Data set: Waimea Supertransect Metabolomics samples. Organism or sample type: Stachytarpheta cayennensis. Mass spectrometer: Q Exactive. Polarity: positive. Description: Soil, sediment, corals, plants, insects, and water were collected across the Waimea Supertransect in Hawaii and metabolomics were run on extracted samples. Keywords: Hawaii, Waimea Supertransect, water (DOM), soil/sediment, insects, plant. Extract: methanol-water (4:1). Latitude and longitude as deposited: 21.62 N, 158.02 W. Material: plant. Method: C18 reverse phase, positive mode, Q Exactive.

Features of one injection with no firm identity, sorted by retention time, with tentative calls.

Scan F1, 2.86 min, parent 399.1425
149.0596[19] = C9H9O2+
163.0752[17] = C10H11O2+
191.0701[20] = C11H11O3+
203.0700[100] = C12H11O3+
209.0806[22] = C11H13O4+
217.0493[42] = C12H9O4+
293.1164[17]
321.1115[22]
349.1066[25] = C21H17O5+ loss of CH6O2
367.1170[28] = C21H19O6+ loss of CH4O
-> Best ion formula, uncertain: C22H23O7+.

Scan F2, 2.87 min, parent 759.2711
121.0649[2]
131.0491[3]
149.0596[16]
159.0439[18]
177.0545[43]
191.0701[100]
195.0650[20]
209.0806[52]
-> Formula candidates: C34H47O19+ 0.72. If right, neutral C34H46O19, [M+H]+. If C34H47O19+: fragments: 209.0806 C11H13O4+, 195.0650 C10H11O4+, 191.0701 C11H11O3+, 177.0545 C10H9O3+, 159.0439 C10H7O2+, 149.0596 C9H9O2+.

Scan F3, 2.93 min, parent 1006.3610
149.0596[6] = C9H9O2+
177.0546[20] = C10H9O3+
191.0701[15] = C11H11O3+
195.0651[11] = C10H11O4+
207.0650[13] = C11H11O4+
208.0683[5]
209.0808[100] = C11H13O4+
227.0915[2]
-> Best ion formula, uncertain: C40H64NO28+. Another ion of the same compound would help confirm this.

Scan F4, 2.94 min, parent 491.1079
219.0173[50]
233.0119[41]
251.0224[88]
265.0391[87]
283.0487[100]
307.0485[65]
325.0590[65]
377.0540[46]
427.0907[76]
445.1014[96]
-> Reads as metal adduct ion.

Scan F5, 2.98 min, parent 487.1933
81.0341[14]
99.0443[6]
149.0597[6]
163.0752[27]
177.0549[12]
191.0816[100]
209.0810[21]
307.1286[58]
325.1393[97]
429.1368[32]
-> Best ion formula, uncertain: C24H32NaO9+. Another ion of the same compound would help confirm this.

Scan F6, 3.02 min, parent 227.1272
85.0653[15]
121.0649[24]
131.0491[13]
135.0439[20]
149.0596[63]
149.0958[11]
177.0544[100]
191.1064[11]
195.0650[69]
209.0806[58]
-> Likely formula C12H18O4 ([M+H]+, ion C12H19O4+). Much of the strong signal is not assigned to this ion.

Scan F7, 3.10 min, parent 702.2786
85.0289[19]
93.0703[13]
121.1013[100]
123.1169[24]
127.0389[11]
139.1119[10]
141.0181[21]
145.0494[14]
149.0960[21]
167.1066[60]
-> Low-mass fragments fit 149.0960 C10H13O+, 139.1119 C9H15O+, 127.0389 C6H7O3+, 123.1169 C9H15+, 121.1013 C9H13+, 93.0703 C7H9+, 85.0289 C4H5O2+. Formula candidates: C28H48NO19+ 0.32; C32H48NO14S+ 0.13.

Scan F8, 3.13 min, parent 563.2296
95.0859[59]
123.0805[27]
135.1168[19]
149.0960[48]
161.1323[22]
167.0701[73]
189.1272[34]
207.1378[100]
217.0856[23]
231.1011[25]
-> Low-mass fragments fit 161.1323 C12H17+, 149.0960 C10H13O+, 135.1168 C10H15+, 123.0805 C8H11O+, 95.0859 C7H11+.
